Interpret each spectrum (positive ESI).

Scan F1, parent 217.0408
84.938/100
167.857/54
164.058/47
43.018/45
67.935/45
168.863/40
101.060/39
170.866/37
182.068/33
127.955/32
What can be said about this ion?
No annotation. Retention time: 9.1 min.

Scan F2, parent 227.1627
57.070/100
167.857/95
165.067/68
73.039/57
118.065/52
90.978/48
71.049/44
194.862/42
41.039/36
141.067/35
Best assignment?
Best ion formula, uncertain: C13H23O3+. The call may need more than this one scan. Much of the strong signal is not assigned to this ion. Retention time: 9.1 min.

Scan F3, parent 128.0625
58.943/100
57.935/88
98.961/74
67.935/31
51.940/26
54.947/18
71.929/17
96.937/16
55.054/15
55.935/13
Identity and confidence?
No annotation. Retention time: 8.8 min.

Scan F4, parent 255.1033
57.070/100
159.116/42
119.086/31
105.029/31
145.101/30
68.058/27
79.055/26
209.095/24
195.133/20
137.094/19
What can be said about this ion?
Ranked ion formulas (unconfirmed): C16H15O3+, score 0.30. Low-mass fragments fit 145.101 C11H13+, 119.086 C9H11+, 79.055 C6H7+, 57.070 C4H9+. Retention time: 8.6 min.

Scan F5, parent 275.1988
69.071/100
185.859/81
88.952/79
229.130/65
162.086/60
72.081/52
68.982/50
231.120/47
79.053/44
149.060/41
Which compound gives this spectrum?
Low-mass fragments fit 72.081 C4H10N+, 69.071 C5H9+. Retention time: 8.9 min.

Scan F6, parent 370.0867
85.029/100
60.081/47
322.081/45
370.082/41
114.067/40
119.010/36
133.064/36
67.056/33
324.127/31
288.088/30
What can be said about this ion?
Ranked ion formulas (unconfirmed): C15H17FN3O5S+, score 0.12. Precursor loses CH4S to 322.081. Low-mass fragments fit 85.029 C4H5O2+, 60.081 C3H10N+. Retention time: 9.3 min.

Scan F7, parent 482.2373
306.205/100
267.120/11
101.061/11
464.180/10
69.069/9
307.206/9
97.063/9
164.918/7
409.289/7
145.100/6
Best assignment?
Precursor loses C6H8O6 to 306.205. Low-mass fragments fit 69.069 C5H9+. Retention time: 8.6 min.

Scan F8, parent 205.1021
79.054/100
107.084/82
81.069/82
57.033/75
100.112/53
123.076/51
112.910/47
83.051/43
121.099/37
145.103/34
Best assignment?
Low-mass fragments fit 100.112 C6H14N+, 81.069 C6H9+, 57.033 C3H5O+. Retention time: 9.3 min.

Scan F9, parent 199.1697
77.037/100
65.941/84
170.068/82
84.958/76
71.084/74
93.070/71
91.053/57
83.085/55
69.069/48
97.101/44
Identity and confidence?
Ion C12H23O2+, likely [M+H]+ of C12H22O2; structure open. Much of the strong signal is not assigned to this ion. Retention time: 9.1 min.

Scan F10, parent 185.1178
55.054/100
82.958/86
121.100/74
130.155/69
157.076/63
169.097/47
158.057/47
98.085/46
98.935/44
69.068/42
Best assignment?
Ion C10H17O3+, likely [M+H]+ of C10H16O3; structure open. Much of the strong signal is not assigned to this ion. Retention time: 9.3 min.

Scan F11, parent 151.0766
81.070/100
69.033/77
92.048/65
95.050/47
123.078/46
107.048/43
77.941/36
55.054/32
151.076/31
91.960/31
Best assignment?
Low-mass fragments fit 95.050 C6H7O+, 81.070 C6H9+, 55.054 C4H7+. Retention time: 9.2 min.

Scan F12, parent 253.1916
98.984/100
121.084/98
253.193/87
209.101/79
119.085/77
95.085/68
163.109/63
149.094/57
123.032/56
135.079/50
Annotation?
Low-mass fragments fit 119.085 C9H11+, 95.085 C7H11+. Retention time: 8.6 min.

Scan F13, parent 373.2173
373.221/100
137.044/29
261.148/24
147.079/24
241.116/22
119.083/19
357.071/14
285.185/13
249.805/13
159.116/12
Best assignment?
Low-mass fragments fit 159.116 C12H15+. Retention time: 9.3 min.

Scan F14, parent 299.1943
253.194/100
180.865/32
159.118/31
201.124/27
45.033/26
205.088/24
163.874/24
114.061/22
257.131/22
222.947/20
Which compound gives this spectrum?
Low-mass fragments fit 45.033 C2H5O+. Retention time: 8.6 min.

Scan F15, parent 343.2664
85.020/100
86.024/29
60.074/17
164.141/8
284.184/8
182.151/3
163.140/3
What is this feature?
Best ion formula, uncertain: C19H36NO4+. The selected precursor is its M+1 isotope peak. Retention time: 8.9 min.

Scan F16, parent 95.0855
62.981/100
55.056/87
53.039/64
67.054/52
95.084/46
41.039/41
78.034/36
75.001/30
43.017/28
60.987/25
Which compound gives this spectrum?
Best ion formula, uncertain: C7H11+. The call may need more than this one scan. Much of the strong signal is not assigned to this ion. Retention time: 8.9 min.

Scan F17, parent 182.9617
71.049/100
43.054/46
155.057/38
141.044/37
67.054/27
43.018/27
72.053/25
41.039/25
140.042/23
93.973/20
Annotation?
Not annotated. Retention time: 8.7 min.

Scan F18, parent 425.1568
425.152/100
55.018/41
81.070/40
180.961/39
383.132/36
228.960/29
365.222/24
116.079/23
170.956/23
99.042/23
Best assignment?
Low-mass fragments fit 81.070 C6H9+, 55.018 C3H3O+. Retention time: 9.0 min.

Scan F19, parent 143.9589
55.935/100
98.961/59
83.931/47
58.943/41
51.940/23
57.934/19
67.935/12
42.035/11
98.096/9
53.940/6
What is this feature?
Reads as inorganic or metal-containing ion. (p = 0.80). Retention time: 8.6 min.

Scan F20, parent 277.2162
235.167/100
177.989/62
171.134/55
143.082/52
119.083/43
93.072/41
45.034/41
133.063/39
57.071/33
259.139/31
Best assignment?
Ion C18H29O2+, likely [M+H]+ of C18H28O2; structure open. Much of the strong signal is not assigned to this ion. Retention time: 9.2 min.

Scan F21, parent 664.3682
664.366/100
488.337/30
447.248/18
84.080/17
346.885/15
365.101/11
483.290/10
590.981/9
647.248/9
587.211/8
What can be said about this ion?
Ranked ion formulas (unconfirmed): C35H54NO11+, score 0.18. Precursor loses C6H8O6 to 488.337. Low-mass fragments fit 84.080 C5H10N+. Retention time: 9.1 min.

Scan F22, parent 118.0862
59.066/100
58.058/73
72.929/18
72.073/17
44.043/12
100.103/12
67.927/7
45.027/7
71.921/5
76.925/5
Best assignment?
Best ion formula, uncertain: C5H12NO2+. Much of the strong signal is not assigned to this ion. Retention time: 8.9 min.

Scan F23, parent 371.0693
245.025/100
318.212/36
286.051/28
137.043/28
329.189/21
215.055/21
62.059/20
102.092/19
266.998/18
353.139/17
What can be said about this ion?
Low-mass fragments fit 102.092 C5H12NO+, 62.059 C2H8NO+. Retention time: 8.8 min.

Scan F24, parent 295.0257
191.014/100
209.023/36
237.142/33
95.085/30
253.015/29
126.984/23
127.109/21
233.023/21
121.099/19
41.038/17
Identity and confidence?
Precursor loses C2H2O to 253.015. Low-mass fragments fit 41.038 C3H5+. Retention time: 8.7 min.

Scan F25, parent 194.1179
135.043/100 C8H7O2+
177.090/67 C11H13O2+
58.065/59 C3H8N+
147.041/54
55.018/49 C3H3O+
125.097/47 C8H13O+
149.094/47
165.054/46
148.110/38
43.055/38 C3H7+
Best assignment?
Ion C11H16NO2+, likely [M+H]+ of C11H15NO2; structure open. (p = 0.90). Retention time: 8.7 min.

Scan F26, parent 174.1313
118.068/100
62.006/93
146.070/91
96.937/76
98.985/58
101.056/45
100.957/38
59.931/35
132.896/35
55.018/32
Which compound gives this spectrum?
Precursor loses C4H8 to 118.068. Retention time: 9.3 min.

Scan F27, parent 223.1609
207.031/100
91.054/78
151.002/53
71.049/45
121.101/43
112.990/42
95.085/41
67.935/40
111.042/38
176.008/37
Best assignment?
Unassigned. Retention time: 9.1 min.

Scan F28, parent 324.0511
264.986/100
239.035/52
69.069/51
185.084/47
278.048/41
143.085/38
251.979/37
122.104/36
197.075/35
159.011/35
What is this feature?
Low-mass fragments fit 143.085 C11H11+, 69.069 C5H9+. Retention time: 8.8 min.

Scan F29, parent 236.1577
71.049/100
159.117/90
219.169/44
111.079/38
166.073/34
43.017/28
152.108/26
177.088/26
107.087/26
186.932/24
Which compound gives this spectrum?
Unassigned. Retention time: 8.6 min.

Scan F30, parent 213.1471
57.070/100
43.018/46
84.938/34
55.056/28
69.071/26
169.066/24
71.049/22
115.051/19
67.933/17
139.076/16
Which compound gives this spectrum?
Low-mass fragments fit 57.070 C4H9+, 43.018 C2H3O+. Retention time: 9.1 min.

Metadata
Source: Homo sapiens
Acquired on: 6545 Q-TOF LC/MS
Study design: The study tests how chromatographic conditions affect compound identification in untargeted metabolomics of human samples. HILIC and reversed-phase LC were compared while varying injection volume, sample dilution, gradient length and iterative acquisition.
Method: reversed-phase LC
Dose: 5 uL injection
Title: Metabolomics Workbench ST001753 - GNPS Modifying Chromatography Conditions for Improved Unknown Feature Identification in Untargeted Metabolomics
